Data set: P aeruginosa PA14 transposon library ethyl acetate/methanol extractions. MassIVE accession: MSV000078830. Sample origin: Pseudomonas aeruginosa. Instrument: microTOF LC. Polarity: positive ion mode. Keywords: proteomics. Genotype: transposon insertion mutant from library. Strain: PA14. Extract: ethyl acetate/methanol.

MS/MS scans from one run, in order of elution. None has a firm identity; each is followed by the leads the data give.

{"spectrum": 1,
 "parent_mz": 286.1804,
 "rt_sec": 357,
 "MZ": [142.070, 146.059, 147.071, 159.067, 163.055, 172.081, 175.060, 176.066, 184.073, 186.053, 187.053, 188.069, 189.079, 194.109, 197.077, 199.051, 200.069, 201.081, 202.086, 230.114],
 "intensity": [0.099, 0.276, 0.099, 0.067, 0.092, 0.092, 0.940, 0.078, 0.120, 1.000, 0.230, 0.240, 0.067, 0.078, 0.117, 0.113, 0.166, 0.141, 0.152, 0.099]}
Likely calcium adduct ion: CaC15H29NNa+. (p = 0.79)

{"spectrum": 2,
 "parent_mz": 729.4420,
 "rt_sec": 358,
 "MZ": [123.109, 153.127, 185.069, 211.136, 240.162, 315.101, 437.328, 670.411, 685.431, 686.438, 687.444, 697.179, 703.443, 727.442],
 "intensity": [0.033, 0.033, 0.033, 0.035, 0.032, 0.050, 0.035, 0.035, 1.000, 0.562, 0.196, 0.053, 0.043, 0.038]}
The ion is C36H66NaO13+. This scan alone may not settle the call. Much of the strong signal is not assigned to this ion.

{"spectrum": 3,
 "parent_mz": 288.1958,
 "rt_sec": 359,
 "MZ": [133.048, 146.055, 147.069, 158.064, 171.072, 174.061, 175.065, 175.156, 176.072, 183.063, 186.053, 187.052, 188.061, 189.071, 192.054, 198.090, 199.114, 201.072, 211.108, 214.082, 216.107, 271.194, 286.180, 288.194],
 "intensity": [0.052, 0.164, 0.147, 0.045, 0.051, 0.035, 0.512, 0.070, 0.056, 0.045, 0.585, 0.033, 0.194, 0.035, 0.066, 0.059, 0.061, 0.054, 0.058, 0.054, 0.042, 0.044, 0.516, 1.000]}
Tentative composition C18H26NO2+. This scan alone may not settle the call.

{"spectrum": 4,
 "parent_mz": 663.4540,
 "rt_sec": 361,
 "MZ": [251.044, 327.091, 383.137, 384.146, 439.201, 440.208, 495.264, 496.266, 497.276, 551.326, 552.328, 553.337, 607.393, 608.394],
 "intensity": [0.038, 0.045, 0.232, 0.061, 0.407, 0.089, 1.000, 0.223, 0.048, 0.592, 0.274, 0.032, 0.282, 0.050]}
Tentatively Tris(2,4-di-tert-butylphenyl)phosphate, CC(C)(C)c1ccc(OP(=O)(Oc2ccc(C(C)(C)C)cc2C(C)(C)C)Oc2ccc(C(C)(C)C)cc2C(C)(C)C)c(C(C)(C)C)c1 (C42H63O4P, [M+H]+). Class: Organic phosphoric acids and derivatives. (p = 0.64).
Candidates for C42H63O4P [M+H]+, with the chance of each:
Tris(2,4-di-tert-butylphenyl)phosphate, CC(C)(C)c1ccc(OP(=O)(Oc2ccc(C(C)(C)C)cc2C(C)(C)C)Oc2ccc(C(C)(C)C)cc2C(C)(C)C)c(C(C)(C)C)c1 (0.64)
other (0.36)
Assigned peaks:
607.393 C38H56O4P+ loss of C4H8
551.326 C34H48O4P+
497.276 C30H42O4P+
495.264 C30H40O4P+
439.201 C26H32O4P+
383.137 C22H24O4P+

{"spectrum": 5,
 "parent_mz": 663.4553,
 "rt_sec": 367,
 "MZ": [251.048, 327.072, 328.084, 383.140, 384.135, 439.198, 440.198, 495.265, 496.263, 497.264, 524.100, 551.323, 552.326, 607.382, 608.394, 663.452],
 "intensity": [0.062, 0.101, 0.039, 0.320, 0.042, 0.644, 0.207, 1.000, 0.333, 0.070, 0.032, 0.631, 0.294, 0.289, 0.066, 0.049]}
Likely Tris(2,4-di-tert-butylphenyl)phosphate, CC(C)(C)c1ccc(OP(=O)(Oc2ccc(C(C)(C)C)cc2C(C)(C)C)Oc2ccc(C(C)(C)C)cc2C(C)(C)C)c(C(C)(C)C)c1 (C42H63O4P, [M+H]+). Class: Organic phosphoric acids and derivatives. (p = 0.83).
Candidates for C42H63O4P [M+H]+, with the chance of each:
Tris(2,4-di-tert-butylphenyl)phosphate, CC(C)(C)c1ccc(OP(=O)(Oc2ccc(C(C)(C)C)cc2C(C)(C)C)Oc2ccc(C(C)(C)C)cc2C(C)(C)C)c(C(C)(C)C)c1 (0.83)
other (0.17)
Assigned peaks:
663.452 precursor
551.323 C34H48O4P+
495.265 C30H40O4P+
439.198 C26H32O4P+
383.140 C22H24O4P+

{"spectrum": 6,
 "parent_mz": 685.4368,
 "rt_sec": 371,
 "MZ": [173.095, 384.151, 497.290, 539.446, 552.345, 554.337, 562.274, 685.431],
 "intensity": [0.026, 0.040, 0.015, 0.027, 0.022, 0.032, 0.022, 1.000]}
Likely Tris(2,4-di-tert-butylphenyl)phosphate, CC(C)(C)c1ccc(OP(=O)(Oc2ccc(C(C)(C)C)cc2C(C)(C)C)Oc2ccc(C(C)(C)C)cc2C(C)(C)C)c(C(C)(C)C)c1 (C42H63O4P, [M+Na]+). Class: Organic phosphoric acids and derivatives. This ion alone may not settle the call. (p = 0.75)

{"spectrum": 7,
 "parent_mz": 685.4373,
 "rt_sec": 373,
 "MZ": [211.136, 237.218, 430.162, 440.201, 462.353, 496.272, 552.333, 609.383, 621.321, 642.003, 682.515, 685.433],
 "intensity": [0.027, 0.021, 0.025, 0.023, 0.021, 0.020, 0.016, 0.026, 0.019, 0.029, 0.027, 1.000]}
The ion is C42H63NaO4P+. This ion alone may not settle the call.

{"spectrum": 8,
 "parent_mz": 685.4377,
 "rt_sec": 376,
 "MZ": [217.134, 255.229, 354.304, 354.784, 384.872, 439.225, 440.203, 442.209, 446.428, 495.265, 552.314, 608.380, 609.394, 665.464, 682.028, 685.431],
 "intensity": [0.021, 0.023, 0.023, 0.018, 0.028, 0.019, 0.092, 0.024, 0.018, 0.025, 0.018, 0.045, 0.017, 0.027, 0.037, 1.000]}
The ion is C42H63NaO4P+. This ion alone may not settle the call.

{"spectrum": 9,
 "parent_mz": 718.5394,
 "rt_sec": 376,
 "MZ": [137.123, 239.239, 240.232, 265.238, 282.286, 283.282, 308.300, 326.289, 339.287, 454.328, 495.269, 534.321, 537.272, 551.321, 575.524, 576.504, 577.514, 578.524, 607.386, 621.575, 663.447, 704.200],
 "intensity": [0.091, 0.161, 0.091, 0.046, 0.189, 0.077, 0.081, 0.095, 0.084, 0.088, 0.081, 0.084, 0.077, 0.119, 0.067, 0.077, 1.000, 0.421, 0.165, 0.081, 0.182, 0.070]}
Probably PE 34:1, C39H76NO8P, as [M+H]+. (p = 0.90).
Assigned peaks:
578.524 C33H73NO4P+
534.321 C26H49NO8P+
454.328 C22H49NO6P+
339.287 C21H39O3+
240.232 C15H30NO+
239.239 C16H31O+

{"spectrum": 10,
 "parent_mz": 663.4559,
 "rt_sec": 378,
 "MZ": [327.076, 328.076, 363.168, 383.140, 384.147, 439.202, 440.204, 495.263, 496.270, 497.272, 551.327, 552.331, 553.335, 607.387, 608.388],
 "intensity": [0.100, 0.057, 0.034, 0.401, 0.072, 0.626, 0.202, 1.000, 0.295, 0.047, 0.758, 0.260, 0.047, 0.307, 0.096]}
Likely Tris(2,4-di-tert-butylphenyl)phosphate, CC(C)(C)c1ccc(OP(=O)(Oc2ccc(C(C)(C)C)cc2C(C)(C)C)Oc2ccc(C(C)(C)C)cc2C(C)(C)C)c(C(C)(C)C)c1 (C42H63O4P, [M+H]+). (p = 0.77).
Candidates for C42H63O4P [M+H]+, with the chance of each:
Tris(2,4-di-tert-butylphenyl)phosphate, CC(C)(C)c1ccc(OP(=O)(Oc2ccc(C(C)(C)C)cc2C(C)(C)C)Oc2ccc(C(C)(C)C)cc2C(C)(C)C)c(C(C)(C)C)c1 (0.77)
other (0.23)
Assigned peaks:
607.387 C38H56O4P+ loss of C4H8
551.327 C34H48O4P+
495.263 C30H40O4P+
439.202 C26H32O4P+
383.140 C22H24O4P+
327.076 C18H16O4P+

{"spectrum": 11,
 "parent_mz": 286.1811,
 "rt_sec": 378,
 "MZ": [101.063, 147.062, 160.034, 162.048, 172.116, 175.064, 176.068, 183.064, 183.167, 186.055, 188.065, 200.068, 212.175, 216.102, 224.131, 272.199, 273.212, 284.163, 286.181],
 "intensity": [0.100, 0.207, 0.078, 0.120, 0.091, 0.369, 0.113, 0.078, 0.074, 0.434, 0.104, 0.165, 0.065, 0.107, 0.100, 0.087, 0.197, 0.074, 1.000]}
The ion is C18H24NO2+. This scan alone may not settle the call.

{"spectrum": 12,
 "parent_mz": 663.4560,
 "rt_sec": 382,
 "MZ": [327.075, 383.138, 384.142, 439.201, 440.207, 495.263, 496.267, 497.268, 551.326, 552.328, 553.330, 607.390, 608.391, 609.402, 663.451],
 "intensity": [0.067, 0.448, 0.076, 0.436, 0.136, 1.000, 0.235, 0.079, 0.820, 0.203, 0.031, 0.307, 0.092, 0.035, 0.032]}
Likely Tris(2,4-di-tert-butylphenyl)phosphate, CC(C)(C)c1ccc(OP(=O)(Oc2ccc(C(C)(C)C)cc2C(C)(C)C)Oc2ccc(C(C)(C)C)cc2C(C)(C)C)c(C(C)(C)C)c1 (C42H63O4P, [M+H]+). Class: Organic phosphoric acids and derivatives. (p = 0.77).
Candidates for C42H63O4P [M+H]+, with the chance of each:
Tris(2,4-di-tert-butylphenyl)phosphate, CC(C)(C)c1ccc(OP(=O)(Oc2ccc(C(C)(C)C)cc2C(C)(C)C)Oc2ccc(C(C)(C)C)cc2C(C)(C)C)c(C(C)(C)C)c1 (0.77)
other (0.23)
Assigned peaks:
663.451 precursor
607.390 C38H56O4P+ loss of C4H8
551.326 C34H48O4P+
495.263 C30H40O4P+
439.201 C26H32O4P+
383.138 C22H24O4P+
327.075 C18H16O4P+

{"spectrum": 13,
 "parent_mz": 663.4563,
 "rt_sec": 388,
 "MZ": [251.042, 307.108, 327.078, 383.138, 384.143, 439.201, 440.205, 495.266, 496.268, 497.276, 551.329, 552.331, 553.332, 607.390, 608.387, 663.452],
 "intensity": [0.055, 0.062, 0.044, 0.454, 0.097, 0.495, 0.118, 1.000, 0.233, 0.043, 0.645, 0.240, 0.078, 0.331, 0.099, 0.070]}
Likely Tris(2,4-di-tert-butylphenyl)phosphate, CC(C)(C)c1ccc(OP(=O)(Oc2ccc(C(C)(C)C)cc2C(C)(C)C)Oc2ccc(C(C)(C)C)cc2C(C)(C)C)c(C(C)(C)C)c1 (C42H63O4P, [M+H]+). (p = 0.77).
Candidates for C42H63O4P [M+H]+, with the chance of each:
Tris(2,4-di-tert-butylphenyl)phosphate, CC(C)(C)c1ccc(OP(=O)(Oc2ccc(C(C)(C)C)cc2C(C)(C)C)Oc2ccc(C(C)(C)C)cc2C(C)(C)C)c(C(C)(C)C)c1 (0.77)
other (0.23)
Assigned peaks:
663.452 precursor
607.390 C38H56O4P+ loss of C4H8
551.329 C34H48O4P+
497.276 C30H42O4P+
495.266 C30H40O4P+
439.201 C26H32O4P+
383.138 C22H24O4P+

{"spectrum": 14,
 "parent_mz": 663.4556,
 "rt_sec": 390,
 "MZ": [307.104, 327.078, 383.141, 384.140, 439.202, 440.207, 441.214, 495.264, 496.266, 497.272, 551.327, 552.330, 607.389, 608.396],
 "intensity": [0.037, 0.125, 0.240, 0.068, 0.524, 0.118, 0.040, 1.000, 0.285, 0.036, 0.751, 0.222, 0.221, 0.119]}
Likely Tris(2,4-di-tert-butylphenyl)phosphate, CC(C)(C)c1ccc(OP(=O)(Oc2ccc(C(C)(C)C)cc2C(C)(C)C)Oc2ccc(C(C)(C)C)cc2C(C)(C)C)c(C(C)(C)C)c1 (C42H63O4P, [M+H]+). Class: Organic phosphoric acids and derivatives. (p = 0.84).
Candidates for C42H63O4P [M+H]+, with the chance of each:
Tris(2,4-di-tert-butylphenyl)phosphate, CC(C)(C)c1ccc(OP(=O)(Oc2ccc(C(C)(C)C)cc2C(C)(C)C)Oc2ccc(C(C)(C)C)cc2C(C)(C)C)c(C(C)(C)C)c1 (0.84)
other (0.16)
Assigned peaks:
607.389 C38H56O4P+ loss of C4H8
551.327 C34H48O4P+
495.264 C30H40O4P+
441.214 C26H34O4P+
439.202 C26H32O4P+
383.141 C22H24O4P+

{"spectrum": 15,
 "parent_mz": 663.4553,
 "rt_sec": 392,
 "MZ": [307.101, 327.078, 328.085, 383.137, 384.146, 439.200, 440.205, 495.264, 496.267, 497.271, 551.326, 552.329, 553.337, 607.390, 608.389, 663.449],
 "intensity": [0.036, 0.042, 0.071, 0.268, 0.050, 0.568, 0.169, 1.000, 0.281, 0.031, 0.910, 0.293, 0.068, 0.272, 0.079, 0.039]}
Likely Tris(2,4-di-tert-butylphenyl)phosphate, CC(C)(C)c1ccc(OP(=O)(Oc2ccc(C(C)(C)C)cc2C(C)(C)C)Oc2ccc(C(C)(C)C)cc2C(C)(C)C)c(C(C)(C)C)c1 (C42H63O4P, [M+H]+). Class: Organic phosphoric acids and derivatives. (p = 0.84).
Candidates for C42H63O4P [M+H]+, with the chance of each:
Tris(2,4-di-tert-butylphenyl)phosphate, CC(C)(C)c1ccc(OP(=O)(Oc2ccc(C(C)(C)C)cc2C(C)(C)C)Oc2ccc(C(C)(C)C)cc2C(C)(C)C)c(C(C)(C)C)c1 (0.84)
other (0.16)
Assigned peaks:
663.449 precursor
607.390 C38H56O4P+ loss of C4H8
551.326 C34H48O4P+
495.264 C30H40O4P+
439.200 C26H32O4P+
383.137 C22H24O4P+

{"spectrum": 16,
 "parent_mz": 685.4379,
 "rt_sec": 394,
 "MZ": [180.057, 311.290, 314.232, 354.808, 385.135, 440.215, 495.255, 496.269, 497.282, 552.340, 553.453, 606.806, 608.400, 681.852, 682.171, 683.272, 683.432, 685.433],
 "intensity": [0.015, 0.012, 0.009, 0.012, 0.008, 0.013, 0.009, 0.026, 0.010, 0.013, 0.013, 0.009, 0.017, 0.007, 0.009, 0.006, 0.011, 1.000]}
Tentatively Tris(2,4-di-tert-butylphenyl)phosphate, CC(C)(C)c1ccc(OP(=O)(Oc2ccc(C(C)(C)C)cc2C(C)(C)C)Oc2ccc(C(C)(C)C)cc2C(C)(C)C)c(C(C)(C)C)c1 or a related isomer (C42H63O4P, [M+Na]+). This ion alone may not settle the call. (p = 0.52)

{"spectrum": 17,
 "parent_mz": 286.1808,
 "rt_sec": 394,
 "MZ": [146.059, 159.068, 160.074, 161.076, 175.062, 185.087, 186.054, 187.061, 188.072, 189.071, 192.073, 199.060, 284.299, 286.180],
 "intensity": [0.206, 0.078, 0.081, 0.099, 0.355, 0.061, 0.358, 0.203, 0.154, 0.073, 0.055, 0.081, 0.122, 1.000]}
Tentative composition C18H24NO2+. This scan alone may not settle the call. (p = 0.63).
Candidates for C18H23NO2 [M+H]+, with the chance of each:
1-hydroxy-2-(non-1-en-1-yl)quinolin-4-one, CCCCCCCC=Cc1cc(=O)c2ccccc2n1O (0.17)
CCCCCCCC=Cc1[nH]c2ccccc2c(=O)c1O (in silico) (0.07)
other (0.76)
Assigned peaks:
286.180 precursor
188.072 C11H10NO2+ loss of C7H14
186.054 C11H8NO2+
160.074 C10H10NO+
146.059 C9H8NO+

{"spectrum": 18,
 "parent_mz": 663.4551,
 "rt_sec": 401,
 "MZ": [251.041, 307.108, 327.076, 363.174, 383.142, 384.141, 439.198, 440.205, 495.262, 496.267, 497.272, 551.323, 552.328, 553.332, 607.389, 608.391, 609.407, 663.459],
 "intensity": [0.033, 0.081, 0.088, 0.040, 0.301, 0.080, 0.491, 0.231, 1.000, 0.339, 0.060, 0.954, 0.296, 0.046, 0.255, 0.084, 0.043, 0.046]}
Likely Tris(2,4-di-tert-butylphenyl)phosphate, CC(C)(C)c1ccc(OP(=O)(Oc2ccc(C(C)(C)C)cc2C(C)(C)C)Oc2ccc(C(C)(C)C)cc2C(C)(C)C)c(C(C)(C)C)c1 (C42H63O4P, [M+H]+). Class: Organic phosphoric acids and derivatives. (p = 0.84).
Candidates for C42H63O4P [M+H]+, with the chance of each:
Tris(2,4-di-tert-butylphenyl)phosphate, CC(C)(C)c1ccc(OP(=O)(Oc2ccc(C(C)(C)C)cc2C(C)(C)C)Oc2ccc(C(C)(C)C)cc2C(C)(C)C)c(C(C)(C)C)c1 (0.84)
other (0.16)
Assigned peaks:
663.459 precursor
609.407 C38H58O4P+ loss of C4H6
607.389 C38H56O4P+ loss of C4H8
551.323 C34H48O4P+
495.262 C30H40O4P+
439.198 C26H32O4P+
383.142 C22H24O4P+
327.076 C18H16O4P+

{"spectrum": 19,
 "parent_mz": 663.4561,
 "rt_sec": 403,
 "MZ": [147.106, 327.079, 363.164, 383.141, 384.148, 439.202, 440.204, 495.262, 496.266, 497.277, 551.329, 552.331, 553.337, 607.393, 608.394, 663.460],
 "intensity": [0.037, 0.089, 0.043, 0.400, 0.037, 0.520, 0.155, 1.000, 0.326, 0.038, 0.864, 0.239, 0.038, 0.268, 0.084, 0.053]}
Likely Tris(2,4-di-tert-butylphenyl)phosphate, CC(C)(C)c1ccc(OP(=O)(Oc2ccc(C(C)(C)C)cc2C(C)(C)C)Oc2ccc(C(C)(C)C)cc2C(C)(C)C)c(C(C)(C)C)c1 (C42H63O4P, [M+H]+). Class: Organic phosphoric acids and derivatives. (p = 0.77).
Candidates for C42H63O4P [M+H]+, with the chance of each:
Tris(2,4-di-tert-butylphenyl)phosphate, CC(C)(C)c1ccc(OP(=O)(Oc2ccc(C(C)(C)C)cc2C(C)(C)C)Oc2ccc(C(C)(C)C)cc2C(C)(C)C)c(C(C)(C)C)c1 (0.77)
other (0.23)
Assigned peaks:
663.460 precursor
607.393 C38H56O4P+ loss of C4H8
551.329 C34H48O4P+
495.262 C30H40O4P+
439.202 C26H32O4P+
383.141 C22H24O4P+
